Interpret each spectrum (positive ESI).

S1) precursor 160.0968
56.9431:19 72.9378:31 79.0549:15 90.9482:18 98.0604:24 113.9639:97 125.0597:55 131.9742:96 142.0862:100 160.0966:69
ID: Ion formula probably C7H14NO3+. Retention time: 0.5 min.

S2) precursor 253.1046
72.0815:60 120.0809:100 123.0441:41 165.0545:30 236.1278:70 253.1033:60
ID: Low-mass fragments fit 120.0809 C8H10N+. No confident formula. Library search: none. Retention time: 0.5 min.

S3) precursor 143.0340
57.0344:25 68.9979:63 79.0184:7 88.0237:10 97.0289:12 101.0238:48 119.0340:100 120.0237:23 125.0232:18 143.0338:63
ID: Composition C6H7O4+; not identified further. Confidence 0.98. Retention time: 0.5 min.
Annotated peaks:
  57.0344 C3H5O+ (loss of C3H2O3)
  68.9979 C3HO2+ (loss of C3H6O2)
  79.0184 C5H3O+ (loss of CH2O2 + H2O)
  97.0289 C5H5O2+ (loss of CH2O2)
  101.0238 C4H5O3+ (loss of C2H2O)
  125.0232 C6H5O3+ (loss of H2O)
  143.0338 precursor

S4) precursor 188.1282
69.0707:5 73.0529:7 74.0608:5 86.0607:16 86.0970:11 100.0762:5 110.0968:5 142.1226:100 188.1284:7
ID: [M+H]+ of C9H17NO3; probably 4-methyl-2-(2-oxopropylamino)pentanoic acid, CC(=O)CNC(CC(C)C)C(=O)O or a near isomer. Confidence 0.73. Retention time: 0.5 min.
Annotated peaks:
  69.0707 C5H9+
  74.0608 C3H8NO+
  86.0607 C4H8NO+
  86.0970 C5H12N+
  100.0762 C5H10NO+ (loss of C4H8O2)
  110.0968 C7H12N+ (loss of C2H6O3)
  142.1226 C8H16NO+ (loss of CH2O2)
  188.1284 precursor
Possible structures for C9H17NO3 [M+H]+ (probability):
  4-methyl-2-(2-oxopropylamino)pentanoic acid, CC(=O)CNC(CC(C)C)C(=O)O 0.73
  CC(C)CC(NC(C)C=O)C(=O)O 0.06
  other 0.21

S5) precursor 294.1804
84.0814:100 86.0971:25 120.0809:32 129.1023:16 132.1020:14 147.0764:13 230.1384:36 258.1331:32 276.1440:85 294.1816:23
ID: Likely formula C15H23N3O3 ([M+H]+, ion C15H24N3O3+). Confidence 0.88. Retention time: 0.5 min.
Annotated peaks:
  84.0814 C5H10N+
  86.0971 C5H12N+
  120.0809 C8H10N+
  129.1023 C6H13N2O+
  132.1020 C6H14NO2+
  147.0764 C5H11N2O3+
  294.1816 precursor
Possible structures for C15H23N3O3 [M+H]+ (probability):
  Lysylphenylalanine, NCCCCC(N)C(=O)NC(Cc1ccccc1)C(=O)O 0.47
  phenylalanyllysine, NCCCCC(NC(=O)C(N)Cc1ccccc1)C(=O)O 0.06
  other 0.47

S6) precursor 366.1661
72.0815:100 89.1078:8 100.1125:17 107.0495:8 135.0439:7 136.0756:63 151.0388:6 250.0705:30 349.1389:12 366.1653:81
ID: Tentatively Cathestatin B, NCCCCNC(=O)C(Cc1ccc(O)cc1)NC(=O)C1OC1C(=O)O (C17H23N3O6, [M+H]+). Confidence 0.53. Retention time: 0.5 min.
Annotated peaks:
  72.0815 C4H10N+
  89.1078 C4H13N2+
  100.1125 C6H14N+
  107.0495 C7H7O+
  135.0439 C8H7O2+
  136.0756 C8H10NO+
  151.0388 C8H7O3+
  250.0705 C12H12NO5+
  349.1389 C17H21N2O6+ (loss of NH3)
  366.1653 precursor
Possible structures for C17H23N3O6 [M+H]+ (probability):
  Cathestatin B, NCCCCNC(=O)C(Cc1ccc(O)cc1)NC(=O)C1OC1C(=O)O 0.53
  other 0.47

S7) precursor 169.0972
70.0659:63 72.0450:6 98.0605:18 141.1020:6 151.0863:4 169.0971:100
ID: [M+H]+ of C8H12N2O2, probably Cyclo(-Ala-Pro), CC1N=C(O)C2CCCN2C1=O. Confidence 0.71. Retention time: 0.5 min.
Annotated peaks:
  70.0659 C4H8N+ pyrrolinium (proline/pyrrolidine immonium)
  72.0450 C3H6NO+ (loss of C5H7NO)
  98.0605 C5H8NO+ (loss of C3H5NO)
  141.1020 C7H13N2O+ (loss of CO)
  151.0863 C8H11N2O+ (loss of H2O)
  169.0971 precursor
Possible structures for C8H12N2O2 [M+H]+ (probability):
  Cyclo(-Ala-Pro), CC1N=C(O)C2CCCN2C1=O 0.71
  other 0.29

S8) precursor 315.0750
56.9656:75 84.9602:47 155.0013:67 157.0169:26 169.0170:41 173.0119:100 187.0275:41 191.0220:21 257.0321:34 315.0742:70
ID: Likely calcium adduct ion: CaC12H19O7+. Confidence 0.70. Retention time: 0.5 min.

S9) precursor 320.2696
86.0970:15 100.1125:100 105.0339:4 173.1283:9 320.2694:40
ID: Ranked ion formulas (unconfirmed): C19H34N3O+ (71% of fragment height). Top candidate: [M+H]+ of C19H33N3O. Assuming C19H34N3O+: assigned ions: 105.0339 C7H5O+, 100.1125 C6H14N+, 86.0970 C5H12N+. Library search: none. Retention time: 0.5 min.

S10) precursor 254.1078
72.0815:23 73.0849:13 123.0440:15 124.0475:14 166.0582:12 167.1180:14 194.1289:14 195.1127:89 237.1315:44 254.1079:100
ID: Low-mass fragments fit 72.0815 C4H10N+. No confident formula. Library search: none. Retention time: 0.5 min.

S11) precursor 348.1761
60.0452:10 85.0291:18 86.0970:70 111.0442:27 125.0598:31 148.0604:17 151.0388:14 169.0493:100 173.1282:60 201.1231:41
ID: Likely formula C14H25N3O7 ([M+H]+, ion C14H26N3O7+). This scan alone may not settle the call. Confidence 0.85. Retention time: 0.6 min.
Annotated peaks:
  60.0452 C2H6NO+
  85.0291 C4H5O2+
  86.0970 C5H12N+
  111.0442 C6H7O2+
  125.0598 C7H9O2+
  148.0604 C5H10NO4+
  151.0388 C8H7O3+
  169.0493 C8H9O4+
  173.1282 C8H17N2O2+
  201.1231 C9H17N2O3+
Possible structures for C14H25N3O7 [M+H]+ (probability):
  Leu-Ser-Glu, CC(C)CC(N)C(=O)NC(CO)C(=O)NC(CCC(=O)O)C(=O)O 0.14
  other 0.86

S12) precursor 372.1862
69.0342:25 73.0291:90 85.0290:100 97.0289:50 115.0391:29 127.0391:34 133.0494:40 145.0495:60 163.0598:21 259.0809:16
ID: Tentatively CCCOC1OC(COC2OCC(O)C(O)C2O)C(O)C(O)C1O or a related isomer (C14H26O10, [M+NH4]+). Likely class: Organooxygen compounds. Confidence 0.50. Retention time: 0.6 min.
Annotated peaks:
  69.0342 C4H5O+
  73.0291 C3H5O2+
  85.0290 C4H5O2+
  97.0289 C5H5O2+
  115.0391 C5H7O3+
  127.0391 C6H7O3+
  133.0494 C5H9O4+
  145.0495 C6H9O4+
  163.0598 C6H11O5+
  259.0809 C11H15O7+
Possible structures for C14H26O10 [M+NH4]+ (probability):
  CCCOC1OC(COC2OCC(O)C(O)C2O)C(O)C(O)C1O 0.25
  CC(C)OC1OC(COC2OCC(O)C(O)C2O)C(O)C(O)C1O 0.04
  other 0.71

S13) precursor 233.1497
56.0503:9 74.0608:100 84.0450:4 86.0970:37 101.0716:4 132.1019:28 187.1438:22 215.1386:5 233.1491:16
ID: Likely formula C10H20N2O4 ([M+H]+, ion C10H21N2O4+). Likely class: Carboxylic acids and derivatives. Confidence 0.99. Retention time: 0.6 min.
Annotated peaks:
  56.0503 C3H6N+
  74.0608 C3H8NO+
  84.0450 C4H6NO+
  86.0970 C5H12N+
  101.0716 C4H9N2O+
  132.1019 C6H14NO2+
  187.1438 C9H19N2O2+ (loss of CH2O2)
  215.1386 C10H19N2O3+ (loss of H2O)
  233.1491 precursor
Possible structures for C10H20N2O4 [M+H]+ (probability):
  Threonylleucine, CC(C)CC(NC(=O)C(N)C(C)O)C(=O)O 0.30
  Thr-Ile, CCC(C)C(NC(=O)C(N)C(C)O)C(=O)O 0.10
  other 0.60

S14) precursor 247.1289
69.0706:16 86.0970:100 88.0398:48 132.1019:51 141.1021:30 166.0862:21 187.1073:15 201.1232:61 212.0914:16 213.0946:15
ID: Likely formula C10H18N2O5 ([M+H]+, ion C10H19N2O5+). This scan alone may not settle the call. Confidence 0.90. Retention time: 0.6 min.
Annotated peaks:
  69.0706 C5H9+
  86.0970 C5H12N+
  88.0398 C3H6NO2+
  132.1019 C6H14NO2+
  141.1021 C7H13N2O+
  166.0862 C9H12NO2+ (loss of CH7NO3)
  187.1073 C8H15N2O3+ (loss of C2H4O2)
  201.1232 C9H17N2O3+ (loss of CH2O2)
  212.0914 C10H14NO4+ (loss of H2O + NH3)

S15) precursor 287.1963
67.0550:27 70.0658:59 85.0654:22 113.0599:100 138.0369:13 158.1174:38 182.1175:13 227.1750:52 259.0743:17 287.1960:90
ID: Ion formula probably C14H27N2O4+. Confidence 0.82. Retention time: 0.6 min.
Annotated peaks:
  67.0550 C5H7+
  70.0658 C4H8N+
  85.0654 C5H9O+
  113.0599 C6H9O2+
  158.1174 C8H16NO2+
  182.1175 C10H16NO2+
  227.1750 C12H23N2O2+ (loss of C2H4O2)
  287.1960 precursor

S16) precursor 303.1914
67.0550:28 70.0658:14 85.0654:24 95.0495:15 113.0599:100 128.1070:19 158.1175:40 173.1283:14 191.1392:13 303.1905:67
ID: Ranked ion formulas (unconfirmed): C14H27N2O5+ (94% of fragment height). Top candidate: [M+H]+ of C14H26N2O5. Assuming C14H27N2O5+: main product ions: 191.1392 C8H19N2O3+, 173.1283 C8H17N2O2+, 158.1175 C8H16NO2+, 128.1070 C7H14NO+, 113.0599 C6H9O2+, 95.0495 C6H7O+, 85.0654 C5H9O+, 70.0658 C4H8N+, 67.0550 C5H7+. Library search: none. Retention time: 0.7 min.

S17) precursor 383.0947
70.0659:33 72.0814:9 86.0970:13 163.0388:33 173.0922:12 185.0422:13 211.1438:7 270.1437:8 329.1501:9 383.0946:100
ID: Low-mass fragments fit 173.0922 C7H13N2O3+, 86.0970 C5H12N+, 72.0814 C4H10N+, 70.0659 C4H8N+. Ranked ion formulas (unconfirmed): C13H23N2O7S2+ (86% of fragment height). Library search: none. Retention time: 0.7 min.

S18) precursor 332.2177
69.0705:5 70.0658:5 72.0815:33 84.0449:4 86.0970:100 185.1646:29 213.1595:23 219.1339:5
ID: Likely formula C15H29N3O5 ([M+H]+, ion C15H30N3O5+). Confidence 0.97. Retention time: 0.7 min.
Annotated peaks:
  69.0705 C5H9+
  70.0658 C4H8N+
  72.0815 C4H10N+
  84.0449 C4H6NO+
  86.0970 C5H12N+
  185.1646 C10H21N2O+
  213.1595 C11H21N2O2+
  219.1339 C9H19N2O4+
Possible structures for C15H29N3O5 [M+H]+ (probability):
  Ile-Ile-Ser, CCC(C)C(N)C(=O)NC(C(=O)NC(CO)C(=O)O)C(C)CC 0.09
  Ile-Leu-Ser, CCC(C)C(N)C(=O)NC(CC(C)C)C(=O)NC(CO)C(=O)O 0.08
  Leu-Ile-Ser, CCC(C)C(NC(=O)C(N)CC(C)C)C(=O)NC(CO)C(=O)O 0.07
  Leu-Leu-Ser, CC(C)CC(N)C(=O)NC(CC(C)C)C(=O)NC(CO)C(=O)O 0.05
  other 0.71

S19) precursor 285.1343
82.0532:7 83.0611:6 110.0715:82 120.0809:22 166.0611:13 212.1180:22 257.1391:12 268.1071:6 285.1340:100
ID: [M+H]+ of C15H16N4O2; probably CYCLO(-HIS-PHE), O=C1NC(Cc2cnc[nH]2)C(=O)NC1Cc1ccccc1 or a near isomer. Confidence 0.71. Retention time: 0.7 min.
Annotated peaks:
  83.0611 C4H7N2+
  110.0715 C5H8N3+
  120.0809 C8H10N+
  166.0611 C7H8N3O2+
  212.1180 C13H14N3+ (loss of C2H3NO2)
  257.1391 C14H17N4O+ (loss of CO)
  268.1071 C15H14N3O2+ (loss of NH3)
  285.1340 precursor
Possible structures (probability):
  CYCLO(-HIS-PHE), O=C1NC(Cc2cnc[nH]2)C(=O)NC1Cc1ccccc1 as [M+H]+ 0.71
  Phe-his, NC(Cc1ccccc1)C(=O)NC(Cc1cnc[nH]1)C(=O)O as [M+H-H2O]+ 0.09
  other 0.20

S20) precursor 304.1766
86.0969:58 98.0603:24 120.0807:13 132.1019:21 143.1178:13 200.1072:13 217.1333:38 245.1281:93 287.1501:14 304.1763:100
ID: [M+H]+ of C15H21N5O2; probably N=C(N)NCCCC1NC(=O)C(Cc2ccccc2)NC1=O or a near isomer. Confidence 0.71. Retention time: 0.7 min.
Annotated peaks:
  86.0969 C5H12N+
  98.0603 C5H8NO+
  120.0807 C8H10N+
  132.1019 C6H14NO2+
  143.1178 C7H15N2O+
  200.1072 C13H14NO+
  217.1333 C13H17N2O+ (loss of C2H5N3O)
  245.1281 C14H17N2O2+ (loss of CH5N3)
  287.1501 C15H19N4O2+ (loss of NH3)
  304.1763 precursor
Possible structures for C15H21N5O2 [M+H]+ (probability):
  N=C(N)NCCCC1NC(=O)C(Cc2ccccc2)NC1=O 0.71
  other 0.29

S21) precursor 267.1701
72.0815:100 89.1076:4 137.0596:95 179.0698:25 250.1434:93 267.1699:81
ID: [M+H]+ of C14H22N2O3, probably COc1cc(CCC(=O)NCCCCN)ccc1O. Likely class: Phenols. Confidence 0.77. Retention time: 0.7 min.
Annotated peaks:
  72.0815 C4H10N+
  89.1076 C4H13N2+
  137.0596 C8H9O2+
  179.0698 C10H11O3+ (loss of C4H12N2)
  250.1434 C14H20NO3+ (loss of NH3)
  267.1699 precursor
Possible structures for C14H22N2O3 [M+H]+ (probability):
  COc1cc(CCC(=O)NCCCCN)ccc1O 0.77
  other 0.23

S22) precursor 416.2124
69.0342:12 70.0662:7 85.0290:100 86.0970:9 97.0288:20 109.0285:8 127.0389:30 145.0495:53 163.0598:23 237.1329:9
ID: Tentatively CCCCOC1OC(CO)C(OC2OC(CO)C(O)C(O)C2O)C(O)C1O or a related isomer (C16H30O11, [M+NH4]+). Confidence 0.52. Retention time: 0.7 min.
Annotated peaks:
  69.0342 C4H5O+
  85.0290 C4H5O2+
  97.0288 C5H5O2+
  109.0285 C6H5O2+
  127.0389 C6H7O3+
  145.0495 C6H9O4+
  163.0598 C6H11O5+
  237.1329 C10H21O6+
Possible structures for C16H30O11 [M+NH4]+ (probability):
  CCCCOC1OC(CO)C(OC2OC(CO)C(O)C(O)C2O)C(O)C1O 0.34
  other 0.66

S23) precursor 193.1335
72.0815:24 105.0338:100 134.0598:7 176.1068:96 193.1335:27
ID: Tentatively Aminobutyl benzamide, NCCCCNC(=O)c1ccccc1 (C11H16N2O, [M+H]+). Likely class: Benzene and substituted derivatives. Confidence 0.68. Retention time: 0.8 min.
Annotated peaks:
  72.0815 C4H10N+
  105.0338 C7H5O+ (loss of C4H12N2)
  134.0598 C8H8NO+ (loss of C3H9N)
  176.1068 C11H14NO+ (loss of NH3)
  193.1335 precursor
Possible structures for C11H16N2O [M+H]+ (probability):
  Aminobutyl benzamide, NCCCCNC(=O)c1ccccc1 0.68
  other 0.32

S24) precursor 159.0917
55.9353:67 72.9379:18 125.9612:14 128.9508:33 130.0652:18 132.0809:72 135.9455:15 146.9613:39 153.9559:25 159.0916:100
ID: Likely inorganic or metal-containing ion. Confidence 0.80. Retention time: 0.8 min.

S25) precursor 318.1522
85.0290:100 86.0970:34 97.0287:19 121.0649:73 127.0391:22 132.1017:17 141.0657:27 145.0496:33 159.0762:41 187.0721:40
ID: Low-mass fragments fit 159.0762 C6H11N2O3+, 141.0657 C6H9N2O2+, 97.0287 C5H5O2+, 86.0970 C5H12N+, 85.0290 C4H5O2+. No confident formula. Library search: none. Retention time: 0.8 min.

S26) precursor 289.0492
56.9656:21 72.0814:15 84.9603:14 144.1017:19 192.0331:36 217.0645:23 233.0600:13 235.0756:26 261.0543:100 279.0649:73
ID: Losses from the precursor: CO to 261.0543. Low-mass fragments fit 72.0814 C4H10N+. No confident formula. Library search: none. Retention time: 0.8 min.

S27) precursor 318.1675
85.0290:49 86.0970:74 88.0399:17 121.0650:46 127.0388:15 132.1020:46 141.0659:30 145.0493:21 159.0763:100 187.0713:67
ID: Likely formula C13H23N3O6 ([M+H]+, ion C13H24N3O6+). Confidence 0.72. Retention time: 0.8 min.
Annotated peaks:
  85.0290 C4H5O2+
  86.0970 C5H12N+
  88.0399 C3H6NO2+
  121.0650 C8H9O+
  127.0388 C6H7O3+
  132.1020 C6H14NO2+
  141.0659 C6H9N2O2+
  145.0493 C6H9O4+
  159.0763 C6H11N2O3+
  187.0713 C7H11N2O4+

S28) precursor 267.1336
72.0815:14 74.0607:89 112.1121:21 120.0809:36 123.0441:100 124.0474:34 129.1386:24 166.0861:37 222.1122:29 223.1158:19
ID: [M+H]+ of C13H18N2O4; probably H-Thr-Phe-OH, CC(O)C(N)C(=O)NC(Cc1ccccc1)C(=O)O or a near isomer. Confidence 0.77. Retention time: 0.8 min.
Annotated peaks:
  72.0815 C4H10N+
  74.0607 C3H8NO+
  112.1121 C7H14N+
  120.0809 C8H10N+
  123.0441 C7H7O2+
  166.0861 C9H12NO2+
  222.1122 C12H16NO3+ (loss of CH3NO)
Possible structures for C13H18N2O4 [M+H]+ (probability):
  H-Thr-Phe-OH, CC(O)C(N)C(=O)NC(Cc1ccccc1)C(=O)O 0.37
  other 0.63

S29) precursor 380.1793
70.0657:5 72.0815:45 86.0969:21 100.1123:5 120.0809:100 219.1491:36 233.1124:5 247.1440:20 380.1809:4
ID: Tentatively Val-Phe-Asp, CC(C)C(N)C(=O)NC(Cc1ccccc1)C(=O)NC(CC(=O)O)C(=O)O or a related isomer (C18H25N3O6, [M+H]+). Confidence 0.61. Retention time: 0.8 min.
Annotated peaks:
  70.0657 C4H8N+
  72.0815 C4H10N+
  86.0969 C5H12N+
  100.1123 C6H14N+
  120.0809 C8H10N+
  219.1491 C13H19N2O+
  233.1124 C9H17N2O5+
  247.1440 C14H19N2O2+
  380.1809 precursor
Possible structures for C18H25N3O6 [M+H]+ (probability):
  Val-Phe-Asp, CC(C)C(N)C(=O)NC(Cc1ccccc1)C(=O)NC(CC(=O)O)C(=O)O 0.61
  other 0.39

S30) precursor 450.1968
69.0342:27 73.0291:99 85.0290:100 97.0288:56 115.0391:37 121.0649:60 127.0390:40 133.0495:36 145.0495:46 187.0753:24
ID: Tentatively OCC1OC(OCCc2ccc(O)cc2)C(OC2OCC(O)C(O)C2O)C(O)C1O or a related isomer (C19H28O11, [M+NH4]+). Confidence 0.52. Retention time: 0.8 min.
Annotated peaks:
  69.0342 C4H5O+
  73.0291 C3H5O2+
  85.0290 C4H5O2+
  97.0288 C5H5O2+
  115.0391 C5H7O3+
  121.0649 C8H9O+
  127.0390 C6H7O3+
  133.0495 C5H9O4+
  145.0495 C6H9O4+
  187.0753 C12H11O2+
Possible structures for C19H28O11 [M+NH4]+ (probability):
  OCC1OC(OCCc2ccc(O)cc2)C(OC2OCC(O)C(O)C2O)C(O)C1O 0.29
  OCCc1ccc(OC2OC(COC3OCC(O)C(O)C3O)C(O)C(O)C2O)cc1 0.09
  Oc1ccc(CCOC2OC(COC3OCC(O)C(O)C3O)C(O)C(O)C2O)cc1 0.08
  Darendoside A, OCC1OC(OCCc2ccc(O)cc2)C(OC2OCC(O)(CO)C2O)C(O)C1O 0.03
  other 0.51

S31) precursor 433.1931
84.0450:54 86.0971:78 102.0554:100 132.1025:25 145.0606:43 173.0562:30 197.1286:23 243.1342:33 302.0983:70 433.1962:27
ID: Likely formula C17H28N4O9 ([M+H]+, ion C17H29N4O9+). Likely class: Polypeptides. Confidence 0.89. Retention time: 0.8 min.
Annotated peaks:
  84.0450 C4H6NO+
  86.0971 C5H12N+
  102.0554 C4H8NO2+
  132.1025 C6H14NO2+
  145.0606 C5H9N2O3+
  173.0562 C6H9N2O4+
  197.1286 C10H17N2O2+
  243.1342 C11H19N2O4+
  302.0983 C11H16N3O7+
  433.1962 precursor

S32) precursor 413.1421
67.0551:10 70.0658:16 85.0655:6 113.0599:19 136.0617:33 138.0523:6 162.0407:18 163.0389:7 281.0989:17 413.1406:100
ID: Tentatively N6-Threonylcarbamoyladenosine, CC(O)C(NC(=O)Nc1ncnc2c1ncn2C1OC(CO)C(O)C1O)C(=O)O (C15H20N6O8, [M+H]+). Likely class: Purine nucleosides. Confidence 0.59. Retention time: 0.8 min.
Annotated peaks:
  67.0551 C5H7+
  70.0658 C4H8N+
  85.0655 C5H9O+
  113.0599 C6H9O2+
  136.0617 C5H6N5+
  163.0389 C9H7O3+
  413.1406 precursor
Possible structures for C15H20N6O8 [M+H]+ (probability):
  N6-Threonylcarbamoyladenosine, CC(O)C(NC(=O)Nc1ncnc2c1ncn2C1OC(CO)C(O)C1O)C(=O)O 0.59
  CC(O)C(N)C(=O)OC(=O)Nc1ncnc2c1ncn2C1OC(CO)C(O)C1O 0.06
  CC(O)C(NC(=O)Nc1ncnc2nc[nH]c12)C(=O)OC1OC(CO)C(O)C1O 0.04
  other 0.31

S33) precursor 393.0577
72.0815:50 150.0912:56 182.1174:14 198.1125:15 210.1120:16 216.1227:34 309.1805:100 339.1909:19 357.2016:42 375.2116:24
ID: Low-mass fragments fit 72.0815 C4H10N+. No confident formula. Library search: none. Retention time: 0.9 min.

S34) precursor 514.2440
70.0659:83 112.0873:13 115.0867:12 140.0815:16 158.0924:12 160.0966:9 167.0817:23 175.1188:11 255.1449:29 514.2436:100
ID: Low-mass fragments fit 158.0924 C6H12N3O2+, 140.0815 C6H10N3O+, 115.0867 C5H11N2O+, 70.0659 C4H8N+. No confident formula. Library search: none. Retention time: 0.9 min.

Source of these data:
MS platform: Orbitrap
Run type: pooled QC
